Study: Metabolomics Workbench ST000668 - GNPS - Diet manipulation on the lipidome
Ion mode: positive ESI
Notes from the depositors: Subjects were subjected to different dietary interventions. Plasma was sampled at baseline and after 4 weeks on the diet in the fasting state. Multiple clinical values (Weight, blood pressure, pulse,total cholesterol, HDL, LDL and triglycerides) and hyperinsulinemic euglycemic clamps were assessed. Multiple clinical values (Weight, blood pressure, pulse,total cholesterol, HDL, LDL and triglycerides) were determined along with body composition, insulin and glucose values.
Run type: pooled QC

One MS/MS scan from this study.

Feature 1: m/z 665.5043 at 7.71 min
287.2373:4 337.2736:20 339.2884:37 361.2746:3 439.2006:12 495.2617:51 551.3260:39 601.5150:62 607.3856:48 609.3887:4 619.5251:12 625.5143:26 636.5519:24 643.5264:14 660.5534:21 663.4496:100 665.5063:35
Composition C41H70NaO5+; not identified further. This ion alone may not settle the call. Much of the strong signal is not assigned to this ion.
